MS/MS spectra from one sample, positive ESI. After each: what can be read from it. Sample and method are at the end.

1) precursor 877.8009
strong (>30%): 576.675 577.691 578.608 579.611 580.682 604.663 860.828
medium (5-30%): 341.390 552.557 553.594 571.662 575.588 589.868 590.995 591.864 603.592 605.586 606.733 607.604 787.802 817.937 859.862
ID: Tentative composition C54H105N2O6+. A better scan would help confirm this. Retention 28.1 min.

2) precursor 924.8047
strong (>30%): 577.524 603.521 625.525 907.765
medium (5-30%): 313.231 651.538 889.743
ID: Ion formula C59H106NO6+; adduct and structure open. A better scan would help confirm this. Retention 27.7 min.

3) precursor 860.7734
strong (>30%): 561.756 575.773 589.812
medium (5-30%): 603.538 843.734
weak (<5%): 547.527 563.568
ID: Tentative composition C54H102NO6+. Much of the strong signal is not assigned to this ion. Retention 27.6 min.

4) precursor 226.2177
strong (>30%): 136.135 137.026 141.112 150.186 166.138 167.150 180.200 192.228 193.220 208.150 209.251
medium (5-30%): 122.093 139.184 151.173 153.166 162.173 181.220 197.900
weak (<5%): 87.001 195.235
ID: Tentative composition C14H28NO+. A better scan would help confirm this. Much of the strong signal is not assigned to this ion. Retention 28.1 min.

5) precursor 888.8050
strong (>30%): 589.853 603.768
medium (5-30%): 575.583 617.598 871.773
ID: Tentative composition C56H106NO6+. Much of the strong signal is not assigned to this ion. Retention 28.0 min.

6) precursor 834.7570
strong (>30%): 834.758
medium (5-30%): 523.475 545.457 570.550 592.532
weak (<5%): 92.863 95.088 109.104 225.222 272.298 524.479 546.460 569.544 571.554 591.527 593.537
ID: Tentative composition C52H100NO6+. A better scan would help confirm this. Retention 27.8 min.

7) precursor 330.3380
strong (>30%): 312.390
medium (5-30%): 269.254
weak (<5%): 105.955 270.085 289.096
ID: Ion formula C20H44NO2+; adduct and structure open. Much of the strong signal is not assigned to this ion. Retention 27.6 min.

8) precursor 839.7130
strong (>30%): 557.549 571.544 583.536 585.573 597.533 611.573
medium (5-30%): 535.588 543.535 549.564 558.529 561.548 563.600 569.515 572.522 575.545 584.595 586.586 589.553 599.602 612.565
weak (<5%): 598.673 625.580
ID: Tentative composition C52H96NaO6+. This ion alone may not settle the call. Retention 27.6 min.

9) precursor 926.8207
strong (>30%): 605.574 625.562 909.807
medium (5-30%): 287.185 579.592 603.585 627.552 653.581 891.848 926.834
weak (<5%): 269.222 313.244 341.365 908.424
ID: Tentative composition C59H108NO6+. A better scan would help confirm this. Retention 28.2 min.

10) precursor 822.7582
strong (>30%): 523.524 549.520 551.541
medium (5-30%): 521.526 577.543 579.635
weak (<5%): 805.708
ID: Tentative composition C51H100NO6+. Retention 27.9 min.

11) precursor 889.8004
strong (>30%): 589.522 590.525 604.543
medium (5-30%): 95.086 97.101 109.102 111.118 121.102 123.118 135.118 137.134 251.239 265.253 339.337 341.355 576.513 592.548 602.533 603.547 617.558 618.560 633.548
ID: Tentative composition C55H105N2O6+. This ion alone may not settle the call. Estimated probability 0.76. Retention 27.9 min.
Peak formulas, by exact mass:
- 633.548: C40H73O5+
- 618.560: C40H74O4+•
- 589.522: C38H69O4+
- 576.513: C37H68O4+•
- 341.355: C21H45N2O+
- 265.253: C18H33O+
- 251.239: C17H31O+
- 137.134: C10H17+
- 135.118: C10H15+
- 123.118: C9H15+
- 121.102: C9H13+
- 111.118: C8H15+
- 109.102: C8H13+
- 97.101: C7H13+
- 95.086: C7H11+

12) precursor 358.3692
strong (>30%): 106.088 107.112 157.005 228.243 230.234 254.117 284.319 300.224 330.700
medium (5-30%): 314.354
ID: Tentative composition C22H48NO2+. Retention 27.9 min.

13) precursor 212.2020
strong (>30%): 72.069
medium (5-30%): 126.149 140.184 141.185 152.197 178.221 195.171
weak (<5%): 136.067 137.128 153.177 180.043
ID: Ion formula C13H26NO+; adduct and structure open. A better scan would help confirm this. Much of the strong signal is not assigned to this ion. Retention 28.1 min.

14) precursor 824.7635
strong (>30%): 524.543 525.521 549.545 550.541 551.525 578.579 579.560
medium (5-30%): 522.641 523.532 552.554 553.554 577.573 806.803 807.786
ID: Tentative composition C51H100NO6+. The selected precursor is its M+2 isotope peak. Retention 27.8 min.

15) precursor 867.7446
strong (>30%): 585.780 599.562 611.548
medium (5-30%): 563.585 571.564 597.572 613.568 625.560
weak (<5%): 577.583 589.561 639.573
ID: Ion formula C54H100NaO6+; adduct and structure open. A better scan would help confirm this. Retention 28.0 min.

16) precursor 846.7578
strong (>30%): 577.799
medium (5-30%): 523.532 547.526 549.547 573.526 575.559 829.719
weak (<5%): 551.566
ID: Tentative composition C53H100NO6+. A better scan would help confirm this. Much of the strong signal is not assigned to this ion. Retention 27.6 min.

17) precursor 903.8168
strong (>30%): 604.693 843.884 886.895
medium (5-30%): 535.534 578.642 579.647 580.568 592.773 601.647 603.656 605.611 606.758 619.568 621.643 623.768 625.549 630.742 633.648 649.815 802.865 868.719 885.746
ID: Tentative composition C56H107N2O6+. This ion alone may not settle the call. Retention 28.0 min.

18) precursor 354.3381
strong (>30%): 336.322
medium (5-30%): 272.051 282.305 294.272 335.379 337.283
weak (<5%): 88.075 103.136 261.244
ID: Tentative composition C22H44NO2+. Retention 27.7 min.

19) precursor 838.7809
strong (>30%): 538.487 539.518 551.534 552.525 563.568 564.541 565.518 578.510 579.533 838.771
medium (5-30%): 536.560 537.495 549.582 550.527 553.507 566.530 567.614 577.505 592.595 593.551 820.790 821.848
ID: Tentative composition C52H102NO6+. The selected precursor is its M+2 isotope peak. Retention 28.1 min.

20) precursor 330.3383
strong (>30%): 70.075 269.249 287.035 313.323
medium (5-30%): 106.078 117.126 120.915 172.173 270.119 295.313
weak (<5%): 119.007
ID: Tentative composition C20H44NO2+. Much of the strong signal is not assigned to this ion. Retention 28.1 min.

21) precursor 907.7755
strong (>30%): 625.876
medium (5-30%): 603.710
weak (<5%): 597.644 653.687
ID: Ion formula C57H104NaO6+; adduct and structure open. A better scan would help confirm this. Much of the strong signal is not assigned to this ion. Retention 28.2 min.

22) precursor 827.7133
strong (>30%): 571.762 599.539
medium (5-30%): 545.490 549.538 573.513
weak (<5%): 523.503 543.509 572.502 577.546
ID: Ion formula C51H96NaO6+; adduct and structure open. A better scan would help confirm this. Much of the strong signal is not assigned to this ion. Retention 27.9 min.

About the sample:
Species: Homo sapiens
Mass spectrometer: LTQ Orbitrap Velos
Sample: time: 48 h; material: cells; treatment: viral protein orf7a plasmid; strain: HEK293T
Study: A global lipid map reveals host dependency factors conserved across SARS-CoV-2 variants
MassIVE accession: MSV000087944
